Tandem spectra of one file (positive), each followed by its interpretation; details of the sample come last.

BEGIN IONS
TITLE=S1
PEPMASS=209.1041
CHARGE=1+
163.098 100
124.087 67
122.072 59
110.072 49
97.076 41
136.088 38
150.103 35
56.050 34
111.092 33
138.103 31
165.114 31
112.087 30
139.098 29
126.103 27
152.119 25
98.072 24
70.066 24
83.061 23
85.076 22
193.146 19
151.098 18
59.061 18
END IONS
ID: Ion formula probably C9H13N4O2+. (p = 0.88). RT 457 s.
Peak formulas, by exact mass: m/z 165.114 C8H13N4+ (loss of CO2); m/z 163.098 C8H11N4+ (loss of CH2O2); m/z 151.098 C7H11N4+ (loss of C2H2O2); m/z 150.103 C8H12N3+ (loss of CHNO2); m/z 139.098 C6H11N4+ (loss of C3H2O2); m/z 138.103 C7H12N3+ (loss of C2HNO2); m/z 136.088 C7H10N3+ (loss of C2H3NO2); m/z 126.103 C6H12N3+ (loss of C3HNO2); m/z 124.087 C6H10N3+ (loss of C3H3NO2); m/z 122.072 C6H8N3+ (loss of C3H5NO2); m/z 112.087 C5H10N3+ (loss of C4H3NO2); m/z 111.092 C6H11N2+ (loss of C3H2N2O2); m/z 110.072 C5H8N3+ (loss of C4H5NO2); m/z 98.072 C4H8N3+ (loss of C5H5NO2); m/z 97.076 C5H9N2+ (loss of C4H4N2O2); m/z 85.076 C4H9N2+ (loss of C5H4N2O2); m/z 83.061 C4H7N2+ (loss of C5H6N2O2); m/z 70.066 C4H8N+ (loss of C5H5N3O2); m/z 59.061 C2H7N2+ (loss of C7H6N2O2); m/z 56.050 C3H6N+ (loss of C6H7N3O2)

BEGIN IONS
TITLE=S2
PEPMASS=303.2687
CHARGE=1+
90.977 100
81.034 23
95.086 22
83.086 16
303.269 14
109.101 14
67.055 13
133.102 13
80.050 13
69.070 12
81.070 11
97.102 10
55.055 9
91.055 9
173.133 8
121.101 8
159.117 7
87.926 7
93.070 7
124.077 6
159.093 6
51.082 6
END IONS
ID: The ion is C21H35O+. (p = 0.99). RT 468 s.
Peak formulas, by exact mass: m/z 303.269 C21H35O+ precursor; m/z 173.133 C13H17+ (loss of C8H18O); m/z 159.117 C12H15+ (loss of C9H20O); m/z 133.102 C10H13+ (loss of C11H22O); m/z 121.101 C9H13+ (loss of C12H22O); m/z 109.101 C8H13+ (loss of C13H22O); m/z 97.102 C7H13+; m/z 95.086 C7H11+; m/z 93.070 C7H9+; m/z 91.055 C7H7+; m/z 83.086 C6H11+; m/z 81.070 C6H9+; m/z 81.034 C5H5O+; m/z 69.070 C5H9+; m/z 67.055 C5H7+; m/z 55.055 C4H7+

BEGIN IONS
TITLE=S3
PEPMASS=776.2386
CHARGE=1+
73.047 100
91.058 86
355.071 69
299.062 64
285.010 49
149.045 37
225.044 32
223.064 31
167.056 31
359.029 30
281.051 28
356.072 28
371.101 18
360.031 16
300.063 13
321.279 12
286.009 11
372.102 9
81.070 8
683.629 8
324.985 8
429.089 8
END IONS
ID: Small ions: 81.070 C6H9+. RT 472 s.

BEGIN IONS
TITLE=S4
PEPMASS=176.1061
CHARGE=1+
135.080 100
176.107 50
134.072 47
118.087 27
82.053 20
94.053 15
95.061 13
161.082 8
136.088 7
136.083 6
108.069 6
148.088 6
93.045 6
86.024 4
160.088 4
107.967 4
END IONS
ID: Ion formula probably C11H14NO+. The call may need more than this one scan. RT 498 s.

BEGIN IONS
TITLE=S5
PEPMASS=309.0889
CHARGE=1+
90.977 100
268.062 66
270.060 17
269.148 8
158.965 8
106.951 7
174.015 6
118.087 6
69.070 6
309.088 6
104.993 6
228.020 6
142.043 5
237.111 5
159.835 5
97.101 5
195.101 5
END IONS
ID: Small ions: 118.087 C5H12NO2+, 97.101 C7H13+, 69.070 C5H9+. RT 498 s.

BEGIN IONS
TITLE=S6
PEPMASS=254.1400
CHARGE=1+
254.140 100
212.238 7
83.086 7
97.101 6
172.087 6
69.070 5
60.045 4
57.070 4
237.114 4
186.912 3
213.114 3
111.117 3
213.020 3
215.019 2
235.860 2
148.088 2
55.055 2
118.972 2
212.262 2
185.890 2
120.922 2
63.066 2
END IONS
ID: Ion formula probably C13H20NO4+. The call may need more than this one scan. RT 499 s.

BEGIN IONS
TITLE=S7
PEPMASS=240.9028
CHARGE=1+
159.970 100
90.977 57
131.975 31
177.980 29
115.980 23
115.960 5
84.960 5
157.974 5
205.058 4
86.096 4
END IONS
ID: Likely inorganic or metal-containing ion. (p = 0.65). RT 508 s.

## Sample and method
Acquired on: Q Exactive
Run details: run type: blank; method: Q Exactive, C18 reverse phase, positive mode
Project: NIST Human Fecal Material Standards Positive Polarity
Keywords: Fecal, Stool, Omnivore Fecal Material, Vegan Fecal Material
